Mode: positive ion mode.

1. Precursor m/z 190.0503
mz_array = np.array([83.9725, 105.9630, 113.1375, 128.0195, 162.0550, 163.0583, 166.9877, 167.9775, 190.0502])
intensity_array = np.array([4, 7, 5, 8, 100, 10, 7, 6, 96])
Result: Neutral losses: CO to 162.0550. [M+H]+ of C10H7NO3, probably Kynurenic acid, O=C(O)c1cc(=O)c2ccccc2[nH]1. Likely class: Quinolines and derivatives. A better scan would help confirm this. Confidence 0.72. RT 1.5 min.
Possible structures for C10H7NO3 [M+H]+ (probability): Kynurenic acid, O=C(O)c1cc(=O)c2ccccc2[nH]1 (0.72); none of these (0.28)

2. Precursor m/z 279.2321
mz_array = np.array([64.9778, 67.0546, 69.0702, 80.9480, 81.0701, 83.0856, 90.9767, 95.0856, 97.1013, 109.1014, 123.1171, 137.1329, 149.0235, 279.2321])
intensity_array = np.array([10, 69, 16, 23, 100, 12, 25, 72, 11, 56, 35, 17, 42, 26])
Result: A weak lead: FA 18:2;O, C18H32O3, [M+H-H2O]+. Confidence 0.53. RT 6.3 min.

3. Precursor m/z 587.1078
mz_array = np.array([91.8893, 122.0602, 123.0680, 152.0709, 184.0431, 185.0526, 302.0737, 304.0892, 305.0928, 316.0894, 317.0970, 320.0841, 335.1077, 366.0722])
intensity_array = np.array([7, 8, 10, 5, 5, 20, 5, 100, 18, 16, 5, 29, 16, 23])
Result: By mass alone: 152.0709 C8H10NO2+, 122.0602 C7H8NO+. Formula: undetermined. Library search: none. RT 3.2 min.

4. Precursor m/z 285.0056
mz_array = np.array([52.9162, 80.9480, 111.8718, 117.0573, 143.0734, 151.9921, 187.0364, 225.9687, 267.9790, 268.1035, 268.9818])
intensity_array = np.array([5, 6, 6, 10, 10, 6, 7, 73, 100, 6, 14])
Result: Reads as inorganic or metal-containing ion. Confidence 0.80. RT 2.6 min.

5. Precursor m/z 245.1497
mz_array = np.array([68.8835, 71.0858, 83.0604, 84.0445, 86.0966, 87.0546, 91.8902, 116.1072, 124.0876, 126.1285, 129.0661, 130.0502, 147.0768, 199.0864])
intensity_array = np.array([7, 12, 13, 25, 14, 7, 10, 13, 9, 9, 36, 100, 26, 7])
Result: Neutral losses: C5H7NO3 to 116.1072. Assigned ions: 147.0768 C5H11N2O3+, 130.0502 C5H8NO3+, 129.0661 C5H9N2O2+, 84.0445 C4H6NO+. [M+H]+ of C11H20N2O4, probably hexanoylglutamine, CCCCCC(=O)NC(CCC(N)=O)C(=O)O. Likely class: Carboxylic acids and derivatives. Confidence 0.75. RT 2.4 min.
Possible structures for C11H20N2O4 [M+H]+ (probability): hexanoylglutamine, CCCCCC(=O)NC(CCC(N)=O)C(=O)O (0.75); none of these (0.25)

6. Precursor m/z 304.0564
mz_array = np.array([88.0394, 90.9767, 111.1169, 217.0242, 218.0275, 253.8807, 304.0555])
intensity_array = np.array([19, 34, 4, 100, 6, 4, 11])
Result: By mass alone: 88.0394 C3H6NO2+. Candidate ion formulas, none certain: C15H15NO2PS+, score 0.19. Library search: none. RT 2.4 min.

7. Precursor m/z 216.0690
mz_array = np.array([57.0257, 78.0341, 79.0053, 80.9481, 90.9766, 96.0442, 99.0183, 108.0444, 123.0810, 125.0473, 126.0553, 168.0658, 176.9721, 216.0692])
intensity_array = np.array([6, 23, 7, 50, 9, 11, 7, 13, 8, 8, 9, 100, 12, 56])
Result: Neutral losses: CH4S to 168.0658. By mass alone: 168.0658 C8H10NO3+, 126.0553 C6H8NO2+, 108.0444 C6H6NO+, 96.0442 C5H6NO+, 78.0341 C5H4N+. Formula: undetermined. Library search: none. RT 2.5 min.

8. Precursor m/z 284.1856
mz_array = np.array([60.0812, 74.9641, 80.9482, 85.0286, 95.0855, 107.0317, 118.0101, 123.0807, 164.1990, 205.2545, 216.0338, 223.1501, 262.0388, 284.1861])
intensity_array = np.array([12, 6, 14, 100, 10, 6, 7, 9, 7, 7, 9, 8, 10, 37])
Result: The ion is C15H26NO4+. Likely class: Fatty Acyls. A better scan would help confirm this. Confidence 0.98. RT 2.8 min.

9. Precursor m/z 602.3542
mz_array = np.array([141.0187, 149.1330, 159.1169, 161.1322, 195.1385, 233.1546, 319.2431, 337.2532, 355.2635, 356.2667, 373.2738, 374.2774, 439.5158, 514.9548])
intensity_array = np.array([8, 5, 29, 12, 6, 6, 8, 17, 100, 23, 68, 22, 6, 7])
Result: Ion formula probably C30H52NO11+. This ion alone may not settle the call. RT 3.7 min.

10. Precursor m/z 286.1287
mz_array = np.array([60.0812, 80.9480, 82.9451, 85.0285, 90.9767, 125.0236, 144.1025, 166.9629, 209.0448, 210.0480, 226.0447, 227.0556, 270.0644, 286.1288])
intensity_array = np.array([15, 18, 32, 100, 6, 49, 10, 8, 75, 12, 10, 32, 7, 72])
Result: Neutral losses: C3H9N to 227.0556. Assigned ions: 209.0448 C10H9O5+, 85.0285 C4H5O2+. Ion C13H20NO6+, likely [M+H]+ of C13H19NO6; structure open. Confidence 0.88. RT 0.4 min.
Possible structures for C13H19NO6 [M+H]+ (probability): 5-hydroxymethyl-2-furoylcarnitine, C[N+](C)(C)CC(CC(=O)[O-])OC(=O)c1ccc(CO)o1 (0.33); C=C(C(=C)C(=O)OC(CC(=O)[O-])C[N+](C)(C)C)C(=O)O (0.08); C[N+](C)(C)CC(O)(CC(=O)[O-])C(=O)c1ccc(CO)o1 (0.03); none of these (0.56)

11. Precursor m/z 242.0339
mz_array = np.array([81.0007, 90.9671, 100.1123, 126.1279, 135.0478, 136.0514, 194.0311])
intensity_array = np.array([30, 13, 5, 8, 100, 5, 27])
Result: Neutral losses: CH4S to 194.0311. [M+H]+ of C7H15NO2S3, probably methyl N-(4-methylsulfonylbutyl)carbamodithioate, CSC(=S)NCCCCS(C)(=O)=O. Likely class: Sulfonyls. Confidence 0.71. RT 3.0 min.
Possible structures for C7H15NO2S3 [M+H]+ (probability): methyl N-(4-methylsulfonylbutyl)carbamodithioate, CSC(=S)NCCCCS(C)(=O)=O (0.71); none of these (0.29)

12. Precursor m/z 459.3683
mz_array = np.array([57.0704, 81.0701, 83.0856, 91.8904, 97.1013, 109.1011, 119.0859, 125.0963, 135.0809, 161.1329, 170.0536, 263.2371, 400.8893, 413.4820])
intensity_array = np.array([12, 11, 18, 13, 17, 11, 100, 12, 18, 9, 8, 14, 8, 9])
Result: Candidate ion formulas, none certain: C26H51O6+, score 0.58. Top candidate: [M+H]+ of C26H50O6. Assuming C26H51O6+: main product ions: 135.0809 C9H11O+, 119.0859 C9H11+, 97.1013 C7H13+, 83.0856 C6H11+. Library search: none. RT 6.3 min.

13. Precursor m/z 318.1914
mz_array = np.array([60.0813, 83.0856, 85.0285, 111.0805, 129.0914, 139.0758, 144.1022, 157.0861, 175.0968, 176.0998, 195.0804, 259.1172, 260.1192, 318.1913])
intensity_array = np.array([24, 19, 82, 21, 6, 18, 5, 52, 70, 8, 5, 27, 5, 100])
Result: Neutral losses: C3H9N to 259.1172. A weak lead: CAR 8:1;O2, C15H27NO6, [M+H]+. Confidence 0.67. RT 2.3 min.

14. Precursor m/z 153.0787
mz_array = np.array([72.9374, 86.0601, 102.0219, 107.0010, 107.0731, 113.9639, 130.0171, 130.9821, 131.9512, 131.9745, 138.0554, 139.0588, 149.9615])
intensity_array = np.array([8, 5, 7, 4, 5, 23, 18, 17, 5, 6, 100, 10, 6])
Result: By mass alone: 138.0554 C7H8NO2+, 86.0601 C4H8NO+. Formula: undetermined. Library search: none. RT 0.5 min.

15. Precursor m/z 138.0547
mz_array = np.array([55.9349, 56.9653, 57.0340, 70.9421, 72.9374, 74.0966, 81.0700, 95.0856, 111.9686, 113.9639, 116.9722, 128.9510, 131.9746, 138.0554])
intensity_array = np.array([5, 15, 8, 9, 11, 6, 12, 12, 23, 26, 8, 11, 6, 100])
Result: Ion formula probably C7H8NO2+. The call may need more than this one scan. Some main peaks are unassigned, so the spectrum may be mixed. RT 3.2 min.

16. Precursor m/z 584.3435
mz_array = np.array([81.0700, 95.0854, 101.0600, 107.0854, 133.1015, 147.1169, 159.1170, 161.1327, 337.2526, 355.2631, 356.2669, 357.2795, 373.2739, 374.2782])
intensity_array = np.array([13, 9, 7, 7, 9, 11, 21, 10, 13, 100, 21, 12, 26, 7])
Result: Ion C30H50NO10+, likely [M+NH4]+ of C30H46O10; structure open. Likely class: Steroids and steroid derivatives. Confidence 0.75. RT 3.8 min.

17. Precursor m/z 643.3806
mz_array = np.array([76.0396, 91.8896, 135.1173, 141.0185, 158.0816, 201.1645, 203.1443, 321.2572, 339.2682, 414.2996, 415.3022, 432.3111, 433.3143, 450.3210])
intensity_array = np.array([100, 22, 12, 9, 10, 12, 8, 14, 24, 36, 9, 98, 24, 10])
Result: [M+NH4]+ of C32H51NO11; a weak lead is Glycochenodeoxycholic acid 3-glucuronide, CC(CCC(=O)NCC(=O)O)C1CCC2C3C(O)CC4CC(OC5OC(C(=O)O)C(O)C(O)C5O)CCC4(C)C3CCC12C or something close to it. Likely class: Steroids and steroid derivatives. Confidence 0.52. RT 3.9 min.
Possible structures for C32H51NO11 [M+NH4]+ (probability): Glycochenodeoxycholic acid 3-glucuronide, CC(CCC(=O)NCC(=O)O)C1CCC2C3C(O)CC4CC(OC5OC(C(=O)O)C(O)C(O)C5O)CCC4(C)C3CCC12C (0.33); none of these (0.67)

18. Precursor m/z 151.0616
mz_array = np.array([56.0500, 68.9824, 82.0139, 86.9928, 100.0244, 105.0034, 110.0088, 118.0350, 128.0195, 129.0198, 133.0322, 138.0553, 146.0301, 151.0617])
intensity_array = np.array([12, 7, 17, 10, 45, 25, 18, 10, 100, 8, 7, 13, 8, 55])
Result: Ion formula probably C6H7N4O+. The call may need more than this one scan. Some main peaks are unassigned, so the spectrum may be mixed. RT 0.5 min.

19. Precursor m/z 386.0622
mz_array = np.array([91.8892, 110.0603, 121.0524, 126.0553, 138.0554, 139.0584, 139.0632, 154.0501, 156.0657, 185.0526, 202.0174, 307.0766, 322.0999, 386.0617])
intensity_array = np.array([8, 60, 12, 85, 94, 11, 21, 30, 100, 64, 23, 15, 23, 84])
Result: Ion C15H14F2N3O5S+, likely [M+H]+ of C15H13F2N3O5S; structure open. Likely class: Benzimidazoles. Confidence 0.94. RT 3.0 min.
Possible structures for C15H13F2N3O5S [M+H]+ (probability): COc1c(CS(=O)(=O)c2nc3ccc(OC(F)F)cc3[nH]2)[nH]ccc1=O (in silico) (0.18); none of these (0.82)

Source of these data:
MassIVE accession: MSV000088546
